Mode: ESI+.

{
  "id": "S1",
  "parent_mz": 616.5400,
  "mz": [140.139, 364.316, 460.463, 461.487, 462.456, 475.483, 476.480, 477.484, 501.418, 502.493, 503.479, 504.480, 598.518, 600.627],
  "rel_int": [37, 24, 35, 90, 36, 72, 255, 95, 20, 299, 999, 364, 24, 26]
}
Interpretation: Likely inorganic or metal-containing ion. This scan alone may not settle the call. Retention time: 22.3 min.

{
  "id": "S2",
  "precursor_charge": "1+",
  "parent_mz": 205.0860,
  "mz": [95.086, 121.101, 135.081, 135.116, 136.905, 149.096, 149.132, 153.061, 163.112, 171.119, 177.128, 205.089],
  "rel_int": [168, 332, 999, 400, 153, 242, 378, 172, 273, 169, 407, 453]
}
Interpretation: By mass alone: 135.081 C9H11O+, 95.086 C7H11+. Formula: undetermined. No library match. Retention time: 22.8 min.

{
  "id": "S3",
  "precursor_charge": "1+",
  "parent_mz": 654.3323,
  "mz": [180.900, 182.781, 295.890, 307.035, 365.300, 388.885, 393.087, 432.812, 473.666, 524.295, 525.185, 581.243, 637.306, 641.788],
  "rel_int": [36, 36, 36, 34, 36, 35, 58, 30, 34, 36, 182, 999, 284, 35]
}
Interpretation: Formula: undetermined. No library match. Retention time: 23.6 min.

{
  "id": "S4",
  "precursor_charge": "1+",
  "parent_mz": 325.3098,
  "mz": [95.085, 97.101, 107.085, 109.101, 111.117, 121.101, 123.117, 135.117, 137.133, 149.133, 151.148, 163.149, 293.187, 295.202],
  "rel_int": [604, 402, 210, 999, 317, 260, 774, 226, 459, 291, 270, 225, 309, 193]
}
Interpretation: By mass alone: 151.148 C11H19+, 137.133 C10H17+, 123.117 C9H15+, 121.101 C9H13+, 111.117 C8H15+, 109.101 C8H13+, 107.085 C8H11+, 97.101 C7H13+, 95.085 C7H11+. Formula: undetermined. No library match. Retention time: 21.7 min.

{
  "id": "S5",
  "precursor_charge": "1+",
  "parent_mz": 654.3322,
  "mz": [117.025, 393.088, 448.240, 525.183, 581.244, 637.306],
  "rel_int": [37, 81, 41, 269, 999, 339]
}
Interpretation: Formula: undetermined. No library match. Retention time: 21.5 min.

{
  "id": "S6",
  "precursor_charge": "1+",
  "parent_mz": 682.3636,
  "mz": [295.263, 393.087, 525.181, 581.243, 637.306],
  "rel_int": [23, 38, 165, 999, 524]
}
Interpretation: Formula: undetermined. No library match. Retention time: 22.2 min.

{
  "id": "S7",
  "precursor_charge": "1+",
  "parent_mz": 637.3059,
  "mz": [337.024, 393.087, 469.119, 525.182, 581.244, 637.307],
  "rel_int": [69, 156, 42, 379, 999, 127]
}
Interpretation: Formula: undetermined. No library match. Retention time: 20.3 min.

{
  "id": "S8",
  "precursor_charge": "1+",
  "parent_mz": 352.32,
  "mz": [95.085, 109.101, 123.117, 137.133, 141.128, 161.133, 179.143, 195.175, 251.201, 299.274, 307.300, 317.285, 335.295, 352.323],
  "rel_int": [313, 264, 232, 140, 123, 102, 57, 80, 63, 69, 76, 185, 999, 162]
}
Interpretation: By mass alone: 141.128 C9H17O+, 137.133 C10H17+, 123.117 C9H15+, 109.101 C8H13+, 95.085 C7H11+. Formula: undetermined. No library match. Retention time: 21.4 min.

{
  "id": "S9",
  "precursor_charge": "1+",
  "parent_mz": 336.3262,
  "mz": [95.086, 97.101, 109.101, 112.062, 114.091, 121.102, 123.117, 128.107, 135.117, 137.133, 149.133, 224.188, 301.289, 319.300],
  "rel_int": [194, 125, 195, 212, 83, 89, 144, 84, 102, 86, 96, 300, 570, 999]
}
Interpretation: By mass alone: 149.133 C11H17+, 137.133 C10H17+, 135.117 C10H15+, 128.107 C7H14NO+, 123.117 C9H15+, 121.102 C9H13+, 109.101 C8H13+, 97.101 C7H13+, 95.086 C7H11+. Formula: undetermined. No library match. Retention time: 20.9 min.

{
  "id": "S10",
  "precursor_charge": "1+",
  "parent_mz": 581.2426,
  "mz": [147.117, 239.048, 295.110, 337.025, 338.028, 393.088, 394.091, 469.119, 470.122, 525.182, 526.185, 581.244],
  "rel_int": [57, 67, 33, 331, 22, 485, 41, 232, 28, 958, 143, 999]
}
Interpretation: By mass alone: 147.117 C11H15+. Formula: undetermined. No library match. Retention time: 22.8 min.

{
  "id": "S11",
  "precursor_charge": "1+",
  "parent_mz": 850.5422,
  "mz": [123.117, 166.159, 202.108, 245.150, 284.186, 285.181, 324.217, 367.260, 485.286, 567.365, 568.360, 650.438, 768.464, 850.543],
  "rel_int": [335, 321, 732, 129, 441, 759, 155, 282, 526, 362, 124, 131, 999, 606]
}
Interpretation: By mass alone: 166.159 C11H20N+, 123.117 C9H15+. Formula: undetermined. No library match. Retention time: 22.6 min.

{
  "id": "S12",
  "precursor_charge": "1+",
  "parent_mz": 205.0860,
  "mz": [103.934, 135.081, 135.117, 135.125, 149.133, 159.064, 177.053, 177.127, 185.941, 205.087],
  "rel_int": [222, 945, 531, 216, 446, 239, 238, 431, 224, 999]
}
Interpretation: By mass alone: 135.081 C9H11O+. Formula: undetermined. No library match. Retention time: 23.9 min.

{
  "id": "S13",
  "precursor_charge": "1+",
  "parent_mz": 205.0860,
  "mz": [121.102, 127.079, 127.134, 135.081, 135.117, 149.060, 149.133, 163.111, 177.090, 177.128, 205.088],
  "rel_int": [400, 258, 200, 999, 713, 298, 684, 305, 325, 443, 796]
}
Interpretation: Formula: undetermined. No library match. Retention time: 21.8 min.

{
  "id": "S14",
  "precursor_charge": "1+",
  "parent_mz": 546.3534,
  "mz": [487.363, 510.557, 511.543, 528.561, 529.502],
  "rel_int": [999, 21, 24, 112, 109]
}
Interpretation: Formula: undetermined. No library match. Retention time: 23.9 min.

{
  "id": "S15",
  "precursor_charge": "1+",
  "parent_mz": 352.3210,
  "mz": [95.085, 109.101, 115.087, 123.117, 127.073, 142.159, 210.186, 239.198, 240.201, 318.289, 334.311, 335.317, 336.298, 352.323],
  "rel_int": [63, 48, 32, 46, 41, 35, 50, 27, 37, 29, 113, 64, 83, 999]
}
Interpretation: By mass alone: 142.159 C9H20N+, 123.117 C9H15+, 115.087 C5H11N2O+, 109.101 C8H13+, 95.085 C7H11+. Formula: undetermined. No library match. Retention time: 21.0 min.

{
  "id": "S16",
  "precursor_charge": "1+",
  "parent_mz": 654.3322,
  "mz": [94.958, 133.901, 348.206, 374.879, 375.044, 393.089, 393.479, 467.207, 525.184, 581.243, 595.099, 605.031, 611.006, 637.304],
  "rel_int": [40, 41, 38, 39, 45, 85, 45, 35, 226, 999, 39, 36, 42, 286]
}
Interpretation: Formula: undetermined. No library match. Retention time: 22.6 min.

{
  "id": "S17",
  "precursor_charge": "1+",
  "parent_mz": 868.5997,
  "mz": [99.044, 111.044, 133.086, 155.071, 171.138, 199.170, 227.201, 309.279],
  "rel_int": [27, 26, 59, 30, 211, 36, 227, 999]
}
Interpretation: By mass alone: 171.138 C10H19O2+, 133.086 C6H13O3+. Formula: undetermined. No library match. Retention time: 22.9 min.

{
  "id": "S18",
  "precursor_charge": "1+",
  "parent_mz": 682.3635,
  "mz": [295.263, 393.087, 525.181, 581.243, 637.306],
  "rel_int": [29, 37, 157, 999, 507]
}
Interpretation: Formula: undetermined. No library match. Retention time: 21.1 min.

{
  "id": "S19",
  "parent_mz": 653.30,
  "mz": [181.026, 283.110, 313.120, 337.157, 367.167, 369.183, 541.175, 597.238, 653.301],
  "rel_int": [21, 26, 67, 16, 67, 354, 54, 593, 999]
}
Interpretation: Formula: undetermined. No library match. Retention time: 20.5 min.

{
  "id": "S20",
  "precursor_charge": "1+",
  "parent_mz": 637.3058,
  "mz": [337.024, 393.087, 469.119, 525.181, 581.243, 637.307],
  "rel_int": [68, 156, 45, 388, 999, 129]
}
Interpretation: Formula: undetermined. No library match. Retention time: 23.4 min.

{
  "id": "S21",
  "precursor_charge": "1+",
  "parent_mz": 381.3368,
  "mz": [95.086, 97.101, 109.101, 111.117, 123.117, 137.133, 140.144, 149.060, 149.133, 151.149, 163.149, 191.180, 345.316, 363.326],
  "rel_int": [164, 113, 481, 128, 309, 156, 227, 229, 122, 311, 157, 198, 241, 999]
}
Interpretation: By mass alone: 163.149 C12H19+, 151.149 C11H19+, 149.133 C11H17+, 140.144 C9H18N+, 137.133 C10H17+, 123.117 C9H15+, 111.117 C8H15+, 109.101 C8H13+, 97.101 C7H13+, 95.086 C7H11+. Formula: undetermined. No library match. Retention time: 20.4 min.

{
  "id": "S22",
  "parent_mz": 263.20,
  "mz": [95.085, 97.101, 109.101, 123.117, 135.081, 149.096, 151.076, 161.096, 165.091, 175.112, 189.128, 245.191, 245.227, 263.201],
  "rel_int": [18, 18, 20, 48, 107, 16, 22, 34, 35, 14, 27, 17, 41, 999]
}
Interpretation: By mass alone: 135.081 C9H11O+, 123.117 C9H15+, 109.101 C8H13+, 97.101 C7H13+, 95.085 C7H11+. Formula: undetermined. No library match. Retention time: 20.5 min.

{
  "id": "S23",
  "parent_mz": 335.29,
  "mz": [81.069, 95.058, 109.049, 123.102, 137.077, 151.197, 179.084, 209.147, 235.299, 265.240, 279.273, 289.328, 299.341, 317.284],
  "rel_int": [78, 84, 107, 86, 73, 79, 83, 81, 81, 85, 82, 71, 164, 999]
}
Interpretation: By mass alone: 109.049 C3H9O4+, 81.069 C6H9+. Formula: undetermined. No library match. Retention time: 21.1 min.

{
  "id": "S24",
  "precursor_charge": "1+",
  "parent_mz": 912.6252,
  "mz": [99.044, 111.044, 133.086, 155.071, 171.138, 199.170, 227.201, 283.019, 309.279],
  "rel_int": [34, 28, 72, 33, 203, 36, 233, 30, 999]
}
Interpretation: By mass alone: 171.138 C10H19O2+, 133.086 C6H13O3+. Formula: undetermined. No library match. Retention time: 22.9 min.

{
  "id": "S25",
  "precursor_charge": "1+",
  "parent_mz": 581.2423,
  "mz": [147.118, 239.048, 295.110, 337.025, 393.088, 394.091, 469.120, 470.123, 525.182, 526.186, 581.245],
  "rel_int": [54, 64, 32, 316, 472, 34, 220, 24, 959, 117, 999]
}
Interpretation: By mass alone: 147.118 C11H15+. Formula: undetermined. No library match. Retention time: 21.8 min.

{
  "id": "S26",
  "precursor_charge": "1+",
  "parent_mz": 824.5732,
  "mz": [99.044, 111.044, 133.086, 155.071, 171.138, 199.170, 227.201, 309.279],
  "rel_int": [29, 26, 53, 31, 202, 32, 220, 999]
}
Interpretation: By mass alone: 171.138 C10H19O2+, 133.086 C6H13O3+. Formula: undetermined. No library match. Retention time: 24.0 min.

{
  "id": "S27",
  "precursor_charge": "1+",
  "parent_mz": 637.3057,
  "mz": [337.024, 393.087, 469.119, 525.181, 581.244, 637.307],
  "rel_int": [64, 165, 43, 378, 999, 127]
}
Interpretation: Formula: undetermined. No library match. Retention time: 22.4 min.

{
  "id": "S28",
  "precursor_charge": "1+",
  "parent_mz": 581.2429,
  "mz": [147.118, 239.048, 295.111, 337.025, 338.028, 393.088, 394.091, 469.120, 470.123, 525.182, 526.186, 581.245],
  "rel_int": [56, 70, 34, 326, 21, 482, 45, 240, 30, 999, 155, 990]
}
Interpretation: By mass alone: 147.118 C11H15+. Formula: undetermined. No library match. Retention time: 20.7 min.

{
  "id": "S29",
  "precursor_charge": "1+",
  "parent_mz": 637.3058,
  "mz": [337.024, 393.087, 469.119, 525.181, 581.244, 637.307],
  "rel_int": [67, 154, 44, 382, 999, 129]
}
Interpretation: Formula: undetermined. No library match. Retention time: 21.3 min.

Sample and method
Sample origin: Homo sapiens
Instrument: LTQ Orbitrap Velos
Preparation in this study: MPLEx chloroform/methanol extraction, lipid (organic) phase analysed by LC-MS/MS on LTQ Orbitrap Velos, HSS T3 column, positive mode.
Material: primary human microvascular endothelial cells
Extract: MPLEx chloroform phase (lipids)
Time: 36 h
Treatment: mock infection
Method: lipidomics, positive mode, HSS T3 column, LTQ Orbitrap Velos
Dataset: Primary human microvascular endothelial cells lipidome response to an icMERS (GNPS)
Tags: omics, lipidomics, MERS-CoV
MassIVE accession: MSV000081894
